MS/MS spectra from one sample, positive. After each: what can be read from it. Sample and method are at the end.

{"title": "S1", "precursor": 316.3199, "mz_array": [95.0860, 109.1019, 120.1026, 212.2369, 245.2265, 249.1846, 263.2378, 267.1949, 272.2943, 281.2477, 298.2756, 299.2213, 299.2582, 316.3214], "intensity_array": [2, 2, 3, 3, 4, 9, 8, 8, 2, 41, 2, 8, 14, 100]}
Low-mass fragments fit 120.1026 C5H14NO2+, 95.0860 C7H11+. RT 52 s.

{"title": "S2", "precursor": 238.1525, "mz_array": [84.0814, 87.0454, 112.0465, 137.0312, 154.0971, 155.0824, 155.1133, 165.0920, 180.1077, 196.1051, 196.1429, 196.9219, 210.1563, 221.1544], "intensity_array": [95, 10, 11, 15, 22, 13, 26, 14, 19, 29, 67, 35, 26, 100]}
Neutral losses: CO to 210.1563, C2H2O to 196.1429, C3H6 to 196.1051. Low-mass fragments fit 84.0814 C5H10N+. RT 79 s.

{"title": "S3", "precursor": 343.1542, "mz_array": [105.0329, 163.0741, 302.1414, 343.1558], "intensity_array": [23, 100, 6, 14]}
The ion is C20H23O5+. This ion alone may not settle the call. RT 60 s.

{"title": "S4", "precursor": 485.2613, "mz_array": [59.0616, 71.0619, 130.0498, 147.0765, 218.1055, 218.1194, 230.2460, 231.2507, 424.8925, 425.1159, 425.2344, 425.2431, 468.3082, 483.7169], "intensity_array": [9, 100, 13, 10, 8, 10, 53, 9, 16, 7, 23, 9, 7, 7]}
Low-mass fragments fit 147.0765 C5H11N2O3+, 130.0498 C5H8NO3+. RT 43 s.

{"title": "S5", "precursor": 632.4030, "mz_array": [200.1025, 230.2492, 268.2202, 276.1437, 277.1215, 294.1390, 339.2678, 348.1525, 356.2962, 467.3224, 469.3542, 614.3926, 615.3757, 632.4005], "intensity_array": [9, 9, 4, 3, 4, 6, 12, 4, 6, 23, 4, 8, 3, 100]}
Tentatively CCCCCCCCCCCCCC(=O)NCC(=O)NC(C)C(=O)NC(CCC(N)=O)C(=O)NC(Cc1ccccc1)C(=O)O or a related isomer (C33H53N5O7, [M+H]+). This scan alone may not settle the call. Estimated probability 0.58. RT 54 s.
Structure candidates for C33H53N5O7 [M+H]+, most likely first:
CCCCCCCCCCCCCC(=O)NCC(=O)NC(C)C(=O)NC(CCC(N)=O)C(=O)NC(Cc1ccccc1)C(=O)O 58%
none of these 42%
Peaks:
m/z 200.1025 C8H14N3O3+
m/z 276.1437 C12H22NO6+
m/z 277.1215 C19H17O2+
m/z 294.1390 C23H18+•
m/z 339.2678 C24H35O+
m/z 348.1525 C12H22N5O7+
m/z 356.2962 C24H38NO+
m/z 467.3224 C24H43N4O5+
m/z 614.3926 C33H52N5O6+ (H2O lost)
m/z 615.3757 C33H51N4O7+ (NH3 lost)
m/z 632.4005 C33H54N5O7+ (precursor)

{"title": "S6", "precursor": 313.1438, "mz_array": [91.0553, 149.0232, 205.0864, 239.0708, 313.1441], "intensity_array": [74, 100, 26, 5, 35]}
Likely Benzyl butyl phthalate, CCCCOC(=O)c1ccccc1C(=O)OCc1ccccc1 or a close isomer (C19H20O4, [M+H]+). Class: Benzene and substituted derivatives. Estimated probability 0.81. RT 60 s.
Structure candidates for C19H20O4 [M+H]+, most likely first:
Benzyl butyl phthalate, CCCCOC(=O)c1ccccc1C(=O)OCc1ccccc1 45%
none of these 55%
Peaks:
m/z 149.0232 C8H5O3+
m/z 205.0864 C12H13O3+
m/z 239.0708 C15H11O3+ (C4H10O lost)
m/z 313.1441 C19H21O4+ (precursor)

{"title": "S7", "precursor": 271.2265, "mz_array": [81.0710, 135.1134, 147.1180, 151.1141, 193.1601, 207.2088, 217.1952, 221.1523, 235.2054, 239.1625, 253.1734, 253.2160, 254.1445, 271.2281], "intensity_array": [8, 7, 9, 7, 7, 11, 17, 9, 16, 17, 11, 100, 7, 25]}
The ion is C16H31O3+. This scan alone may not settle the call. Estimated probability 0.92. RT 42 s.
Peaks:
m/z 217.1952 C16H25+ (3 H2O lost)
m/z 235.2054 C16H27O+ (2 H2O lost)
m/z 253.2160 C16H29O2+ (H2O lost)
m/z 271.2281 C16H31O3+ (precursor)

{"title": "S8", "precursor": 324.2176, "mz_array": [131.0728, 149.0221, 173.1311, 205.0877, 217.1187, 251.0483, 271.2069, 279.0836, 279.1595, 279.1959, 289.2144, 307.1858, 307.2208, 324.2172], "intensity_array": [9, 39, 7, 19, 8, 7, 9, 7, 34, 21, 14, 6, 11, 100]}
Ion formula probably C18H30NO4+. RT 54 s.

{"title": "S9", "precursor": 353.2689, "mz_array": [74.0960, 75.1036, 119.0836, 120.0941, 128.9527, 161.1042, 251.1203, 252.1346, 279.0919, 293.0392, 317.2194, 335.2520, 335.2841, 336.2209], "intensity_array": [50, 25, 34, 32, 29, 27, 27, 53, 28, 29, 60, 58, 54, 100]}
Ion formula probably C21H37O4+. The call may need more than this one scan. RT 55 s.

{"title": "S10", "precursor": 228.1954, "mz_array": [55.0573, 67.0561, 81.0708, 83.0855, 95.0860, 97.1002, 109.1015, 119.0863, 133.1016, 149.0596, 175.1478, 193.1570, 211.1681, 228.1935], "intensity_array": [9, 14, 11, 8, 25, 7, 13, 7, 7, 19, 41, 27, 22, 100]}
Neutral losses: NH3 to 211.1681, H2O + NH3 to 193.1570. Low-mass fragments fit 109.1015 C8H13+, 95.0860 C7H11+, 83.0855 C6H11+. RT 31 s.

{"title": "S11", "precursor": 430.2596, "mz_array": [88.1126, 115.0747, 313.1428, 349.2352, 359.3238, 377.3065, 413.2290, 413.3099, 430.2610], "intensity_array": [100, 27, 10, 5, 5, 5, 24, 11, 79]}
Low-mass fragments fit 88.1126 C5H14N+. Ranked ion formulas (unconfirmed): C25H36NO5+ (score 0.31, explains 40%). RT 58 s.

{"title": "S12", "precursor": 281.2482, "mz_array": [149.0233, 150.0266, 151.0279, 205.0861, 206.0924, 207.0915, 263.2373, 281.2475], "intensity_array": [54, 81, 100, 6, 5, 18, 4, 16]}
Ion formula probably C18H33O2+. This ion alone may not settle the call. Some main peaks are unassigned, so the spectrum may be mixed. RT 52 s.

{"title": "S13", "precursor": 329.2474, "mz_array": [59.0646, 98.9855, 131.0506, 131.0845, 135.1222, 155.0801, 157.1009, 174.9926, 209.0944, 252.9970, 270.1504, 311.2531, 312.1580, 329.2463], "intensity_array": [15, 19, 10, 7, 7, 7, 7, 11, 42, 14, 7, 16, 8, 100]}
Ion formula probably C22H33O2+. This scan alone may not settle the call. RT 55 s.

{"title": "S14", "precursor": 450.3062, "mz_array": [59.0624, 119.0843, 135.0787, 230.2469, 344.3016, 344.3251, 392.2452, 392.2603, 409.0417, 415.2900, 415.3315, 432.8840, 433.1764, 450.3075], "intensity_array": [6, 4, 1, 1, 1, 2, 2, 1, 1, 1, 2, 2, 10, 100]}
Ion formula probably C23H40N5O4+. This ion alone may not settle the call. RT 50 s.

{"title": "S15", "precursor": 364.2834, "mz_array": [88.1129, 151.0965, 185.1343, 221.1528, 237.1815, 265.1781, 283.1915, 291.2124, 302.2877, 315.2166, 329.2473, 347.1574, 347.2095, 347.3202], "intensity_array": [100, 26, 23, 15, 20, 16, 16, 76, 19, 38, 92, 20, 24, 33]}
Ion formula probably C22H38NO3+. RT 53 s.

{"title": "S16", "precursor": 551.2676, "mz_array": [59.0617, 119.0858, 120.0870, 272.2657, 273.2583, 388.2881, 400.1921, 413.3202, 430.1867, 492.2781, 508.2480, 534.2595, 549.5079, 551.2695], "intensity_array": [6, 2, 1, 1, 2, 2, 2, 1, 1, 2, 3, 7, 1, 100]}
Low-mass fragments fit 119.0858 C9H11+. RT 76 s.

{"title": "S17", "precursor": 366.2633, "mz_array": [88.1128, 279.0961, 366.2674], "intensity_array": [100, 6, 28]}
Low-mass fragments fit 88.1128 C5H14N+. Ranked ion formulas (unconfirmed): C21H36NO4+ (score 0.73, explains 48%). The first would be C21H35NO4 as [M+H]+. RT 53 s.

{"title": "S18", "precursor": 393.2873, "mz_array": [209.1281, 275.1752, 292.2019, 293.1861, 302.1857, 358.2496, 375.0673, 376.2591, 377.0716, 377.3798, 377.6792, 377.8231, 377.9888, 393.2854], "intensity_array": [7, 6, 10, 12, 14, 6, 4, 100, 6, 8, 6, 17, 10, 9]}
Tentatively CC(C)(C)C(=O)Nc1cc(NC(=O)C(C)(C)C)cc(NC(=O)C(C)(C)C)c1 (C21H33N3O3, [M+NH4]+). Class: Benzene and substituted derivatives. Estimated probability 0.62. RT 32 s.
Structure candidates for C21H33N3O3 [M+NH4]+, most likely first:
CC(C)(C)C(=O)Nc1cc(NC(=O)C(C)(C)C)cc(NC(=O)C(C)(C)C)c1 62%
N-[3,5-bis(2-methylbutanoylamino)phenyl]-2-methylbutanamide, CCC(C)C(=O)Nc1cc(NC(=O)C(C)CC)cc(NC(=O)C(C)CC)c1 5%
none of these 33%
Peaks:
m/z 209.1281 C11H17N2O2+
m/z 275.1752 C16H23N2O2+
m/z 292.2019 C16H26N3O2+
m/z 293.1861 C16H25N2O3+
m/z 358.2496 C21H32N3O2+ (H2O + NH3 lost)
m/z 376.2591 C21H34N3O3+ (NH3 lost)
m/z 393.2854 C21H37N4O3+ (precursor)

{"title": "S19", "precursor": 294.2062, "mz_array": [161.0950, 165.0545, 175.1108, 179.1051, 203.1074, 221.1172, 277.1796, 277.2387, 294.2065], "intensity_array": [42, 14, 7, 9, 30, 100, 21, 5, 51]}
The ion is C17H28NO3+. This scan alone may not settle the call. Estimated probability 0.98. RT 54 s.
Peaks:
m/z 165.0545 C9H9O3+
m/z 175.1108 C12H15O+
m/z 221.1172 C13H17O3+ (C4H11N lost)
m/z 277.1796 C17H25O3+ (NH3 lost)
m/z 294.2065 C17H28NO3+ (precursor)

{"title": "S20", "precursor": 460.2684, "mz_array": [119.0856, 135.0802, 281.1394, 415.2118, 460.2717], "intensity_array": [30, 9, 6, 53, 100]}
Ion formula probably C26H38NO6+. Estimated probability 0.59. RT 42 s.
Peaks:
m/z 119.0856 C9H11+
m/z 135.0802 C9H11O+
m/z 281.1394 C15H21O5+
m/z 415.2118 C24H31O6+ (C2H7N lost)
m/z 460.2717 C26H38NO6+ (precursor)

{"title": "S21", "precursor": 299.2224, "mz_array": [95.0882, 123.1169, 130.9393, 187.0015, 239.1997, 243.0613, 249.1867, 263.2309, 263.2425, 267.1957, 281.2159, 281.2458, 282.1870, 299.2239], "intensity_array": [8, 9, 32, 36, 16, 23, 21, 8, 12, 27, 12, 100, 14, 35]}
Neutral losses: CH4O to 267.1957. Low-mass fragments fit 123.1169 C9H15+. RT 52 s.

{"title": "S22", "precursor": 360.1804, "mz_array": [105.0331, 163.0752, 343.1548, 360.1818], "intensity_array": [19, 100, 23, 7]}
Tentatively Di(propylene glycol) dibenzoate, CC(COCC(C)OC(=O)c1ccccc1)OC(=O)c1ccccc1 or a related isomer (C20H22O5, [M+NH4]+). Estimated probability 0.58. RT 60 s.
Structure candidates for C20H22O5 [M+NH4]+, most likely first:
Di(propylene glycol) dibenzoate, CC(COCC(C)OC(=O)c1ccccc1)OC(=O)c1ccccc1 40%
3-(3-benzoyloxypropoxy)propyl benzoate, O=C(OCCCOCCCOC(=O)c1ccccc1)c1ccccc1 8%
2-(2-benzoyloxypropoxy)propyl benzoate, CC(COC(=O)c1ccccc1)OCC(C)OC(=O)c1ccccc1 4%
2-(1-benzoyloxypropan-2-yloxy)propyl benzoate, CC(COC(=O)c1ccccc1)OC(C)COC(=O)c1ccccc1 3%
none of these 45%
Peaks:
m/z 105.0331 C7H5O+
m/z 163.0752 C10H11O2+
m/z 343.1548 C20H23O5+ (NH3 lost)
m/z 360.1818 C20H26NO5+ (precursor)

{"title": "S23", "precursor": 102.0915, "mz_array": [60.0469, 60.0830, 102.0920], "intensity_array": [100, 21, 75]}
Ion formula probably C5H12NO+. RT 54 s.

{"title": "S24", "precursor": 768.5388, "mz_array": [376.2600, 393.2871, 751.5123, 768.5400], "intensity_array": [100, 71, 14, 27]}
Tentatively CC(C)(C)C(=O)Nc1cc(NC(=O)C(C)(C)C)cc(NC(=O)C(C)(C)C)c1 (C21H33N3O3, [2M+NH4]+). This ion alone may not settle the call. Estimated probability 0.57. RT 43 s.
Peaks:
m/z 376.2600 C21H34N3O3+
m/z 393.2871 C21H37N4O3+
m/z 751.5123 C42H67N6O6+ (NH3 lost)
m/z 768.5400 C42H70N7O6+ (precursor)

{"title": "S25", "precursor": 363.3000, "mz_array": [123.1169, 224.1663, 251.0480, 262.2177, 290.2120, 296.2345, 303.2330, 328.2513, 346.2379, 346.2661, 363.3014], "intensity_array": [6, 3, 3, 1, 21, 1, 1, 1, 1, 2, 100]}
Ion formula probably C22H39N2O2+. Estimated probability 0.62. RT 48 s.
Peaks:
m/z 123.1169 C9H15+
m/z 262.2177 C17H28NO+
m/z 290.2120 C18H28NO2+ (C4H11N lost)
m/z 303.2330 C20H31O2+ (C2H8N2 lost)
m/z 363.3014 C22H39N2O2+ (precursor)

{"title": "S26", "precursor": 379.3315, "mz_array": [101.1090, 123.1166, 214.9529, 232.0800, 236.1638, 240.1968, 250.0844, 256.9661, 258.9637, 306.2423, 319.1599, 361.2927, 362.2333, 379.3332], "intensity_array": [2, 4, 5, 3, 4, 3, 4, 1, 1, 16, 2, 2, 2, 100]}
Low-mass fragments fit 123.1166 C9H15+. RT 56 s.

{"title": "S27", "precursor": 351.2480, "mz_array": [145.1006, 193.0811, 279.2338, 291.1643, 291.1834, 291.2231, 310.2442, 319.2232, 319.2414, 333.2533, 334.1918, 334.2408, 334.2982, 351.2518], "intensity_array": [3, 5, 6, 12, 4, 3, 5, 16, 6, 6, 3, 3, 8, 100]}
Low-mass fragments fit 145.1006 C11H13+. RT 74 s.

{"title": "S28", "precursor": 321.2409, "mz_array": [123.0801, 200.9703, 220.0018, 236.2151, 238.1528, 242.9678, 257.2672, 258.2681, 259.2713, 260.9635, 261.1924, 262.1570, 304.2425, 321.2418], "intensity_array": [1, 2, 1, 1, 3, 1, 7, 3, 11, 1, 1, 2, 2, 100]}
Ion formula probably C18H34NaO3+. This ion alone may not settle the call. RT 58 s.

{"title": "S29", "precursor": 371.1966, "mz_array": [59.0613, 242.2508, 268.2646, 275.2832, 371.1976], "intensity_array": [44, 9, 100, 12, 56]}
Ion formula probably C21H27N2O4+. This ion alone may not settle the call. RT 60 s.

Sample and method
Organism or sample type: Mus musculus
Study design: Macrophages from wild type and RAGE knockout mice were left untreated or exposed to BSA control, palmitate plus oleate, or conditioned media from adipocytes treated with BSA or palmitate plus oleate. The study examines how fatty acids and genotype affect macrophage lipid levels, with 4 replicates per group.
Genotype: RAGE knockout
Treatment: adipocyte conditioned medium, palmitate + oleate
Material: macrophages
Method: QTOF positive mode
Project: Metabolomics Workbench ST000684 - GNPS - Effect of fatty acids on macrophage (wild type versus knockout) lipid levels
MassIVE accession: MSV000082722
